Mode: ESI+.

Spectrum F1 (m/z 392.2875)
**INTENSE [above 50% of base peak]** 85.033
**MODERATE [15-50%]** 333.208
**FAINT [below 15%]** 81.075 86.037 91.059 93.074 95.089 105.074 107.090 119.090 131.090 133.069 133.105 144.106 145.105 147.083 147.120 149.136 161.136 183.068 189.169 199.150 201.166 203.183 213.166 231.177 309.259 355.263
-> Tentative composition C24H39O4+. What was isolated is the M+1 isotope of that ion. RT = 6.1 min

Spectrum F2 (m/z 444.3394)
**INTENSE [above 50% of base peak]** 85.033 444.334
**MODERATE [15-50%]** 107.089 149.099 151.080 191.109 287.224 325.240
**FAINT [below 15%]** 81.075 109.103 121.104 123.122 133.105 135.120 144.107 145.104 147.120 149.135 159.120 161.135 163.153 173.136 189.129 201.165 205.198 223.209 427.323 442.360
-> Tentative composition C24H46NO6+. Some main peaks are unassigned, so the spectrum may be mixed. RT = 6.0 min

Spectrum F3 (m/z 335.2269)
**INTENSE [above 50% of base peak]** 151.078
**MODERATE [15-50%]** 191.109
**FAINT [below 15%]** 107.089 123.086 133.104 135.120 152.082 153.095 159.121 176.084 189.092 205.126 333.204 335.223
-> Tentative formulas, best first: C17H35O4S+ (score 0.11, explains 47%). RT = 6.1 min

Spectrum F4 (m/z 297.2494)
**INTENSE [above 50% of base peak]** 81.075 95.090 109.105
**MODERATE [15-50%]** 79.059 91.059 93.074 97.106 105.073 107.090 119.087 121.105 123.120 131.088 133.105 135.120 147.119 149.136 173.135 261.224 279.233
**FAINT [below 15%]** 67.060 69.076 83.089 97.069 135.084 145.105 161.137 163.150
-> No annotation. RT = 5.8 min

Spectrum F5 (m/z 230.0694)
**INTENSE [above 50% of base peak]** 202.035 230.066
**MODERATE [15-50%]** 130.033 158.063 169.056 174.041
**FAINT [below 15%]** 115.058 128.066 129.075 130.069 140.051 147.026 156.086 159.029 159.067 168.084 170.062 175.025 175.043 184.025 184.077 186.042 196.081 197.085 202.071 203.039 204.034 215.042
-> Tentative formulas, best first: C10H16NOS2+ (score 0.23, explains 66%). RT = 5.7 min

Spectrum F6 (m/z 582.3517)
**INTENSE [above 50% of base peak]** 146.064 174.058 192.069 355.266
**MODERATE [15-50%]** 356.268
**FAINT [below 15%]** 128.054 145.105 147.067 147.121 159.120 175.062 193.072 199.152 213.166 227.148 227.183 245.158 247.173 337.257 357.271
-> Tentative composition C30H50N3O6S+. What was isolated is the M+2 isotope of that ion. RT = 6.3 min

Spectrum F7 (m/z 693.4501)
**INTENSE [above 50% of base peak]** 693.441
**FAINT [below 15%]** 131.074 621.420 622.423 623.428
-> Tentative composition C33H66NaO13+. This ion alone may not settle the call. RT = 6.1 min

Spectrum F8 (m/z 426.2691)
**INTENSE [above 50% of base peak]** 285.245 [C17H33O3+ (C6H7NOS lost)]
**MODERATE [15-50%]** 254.249 [C16H32NO+ (C7H8O3S lost)] 286.249
**FAINT [below 15%]** 93.076 95.090 109.108 121.105 133.109 135.084 [C6H15OS+] 135.119 145.106 [C8H17S+] 147.120 [C8H19S+] 148.009 [C4H6NO3S+] 149.099 [C7H17OS+] 149.137 151.080 [C6H15O2S+] 157.103 [C12H13+] 159.121 [C9H19S+] 161.136 [C9H21S+] 173.138 [C10H21S+] 175.116 [C9H19OS+] 187.152 [C11H23S+] 199.153 [C12H23S+] 213.166 [C16H21+] 215.183 [C13H27S+] 255.213 [C19H27+ (C4H13NO4S lost)] 255.253 411.327
-> Tentative composition C23H40NO4S+. RT = 6.1 min

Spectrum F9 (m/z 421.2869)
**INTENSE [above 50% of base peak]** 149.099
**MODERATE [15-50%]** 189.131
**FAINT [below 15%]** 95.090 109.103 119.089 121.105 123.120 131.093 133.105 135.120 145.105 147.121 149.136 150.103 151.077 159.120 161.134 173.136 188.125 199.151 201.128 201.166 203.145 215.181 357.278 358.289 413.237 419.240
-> No annotation. RT = 6.3 min

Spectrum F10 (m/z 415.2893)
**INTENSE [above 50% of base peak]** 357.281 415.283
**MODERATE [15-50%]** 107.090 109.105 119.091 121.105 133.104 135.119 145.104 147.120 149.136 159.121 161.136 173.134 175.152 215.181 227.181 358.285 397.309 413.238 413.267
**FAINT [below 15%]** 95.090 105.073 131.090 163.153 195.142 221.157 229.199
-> Unknown. RT = 6.3 min

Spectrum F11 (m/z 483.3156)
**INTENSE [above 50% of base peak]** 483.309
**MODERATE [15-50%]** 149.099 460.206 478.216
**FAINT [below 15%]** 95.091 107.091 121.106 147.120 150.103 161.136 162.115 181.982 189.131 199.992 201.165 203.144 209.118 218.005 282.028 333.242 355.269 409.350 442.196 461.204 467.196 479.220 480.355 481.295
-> Unassigned. RT = 6.1 min

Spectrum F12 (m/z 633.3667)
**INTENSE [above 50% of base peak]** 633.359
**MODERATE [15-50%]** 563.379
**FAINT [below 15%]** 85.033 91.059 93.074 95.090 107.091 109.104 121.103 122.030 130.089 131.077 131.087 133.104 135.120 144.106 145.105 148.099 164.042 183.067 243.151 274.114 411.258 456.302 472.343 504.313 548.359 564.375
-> Unknown. RT = 6.1 min

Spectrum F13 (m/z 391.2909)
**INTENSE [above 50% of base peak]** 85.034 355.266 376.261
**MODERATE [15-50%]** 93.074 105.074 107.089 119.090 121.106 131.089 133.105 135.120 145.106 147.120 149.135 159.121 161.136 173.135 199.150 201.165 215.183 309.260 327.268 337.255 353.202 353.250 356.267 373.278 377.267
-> Ion C24H39O4+, likely [M+H]+ of C24H38O4; structure open. Some main peaks are unassigned, so the spectrum may be mixed. RT = 5.8 min

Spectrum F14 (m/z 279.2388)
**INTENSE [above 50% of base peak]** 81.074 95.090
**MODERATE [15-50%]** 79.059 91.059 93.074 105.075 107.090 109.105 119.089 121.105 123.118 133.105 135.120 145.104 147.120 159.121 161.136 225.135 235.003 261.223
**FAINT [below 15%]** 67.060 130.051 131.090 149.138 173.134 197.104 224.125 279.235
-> No annotation. RT = 5.8 min

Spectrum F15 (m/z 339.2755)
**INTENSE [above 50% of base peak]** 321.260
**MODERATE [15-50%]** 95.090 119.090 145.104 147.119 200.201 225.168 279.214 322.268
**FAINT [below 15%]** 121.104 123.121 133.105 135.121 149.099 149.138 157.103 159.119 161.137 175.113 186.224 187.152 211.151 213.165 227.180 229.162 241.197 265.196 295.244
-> Tentative formulas, best first: C21H39OS+ (score 0.26, explains 63%). RT = 6.2 min

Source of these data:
Organism or sample type: Mus musculus
MS platform: impact
Preparation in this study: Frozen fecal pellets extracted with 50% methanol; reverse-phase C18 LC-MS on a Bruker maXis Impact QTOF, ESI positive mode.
Extract: 50% methanol
Latitude and longitude as deposited: 32.84 N, 117.26 W
Infection phase: post
Material: feces
Treatment: Trypanosoma cruzi infection (CL+Luc)
Health: Chagas disease (infected)
Method: LC-MS C18 positive ESI, maXis Impact
Time: day 49 post-infection
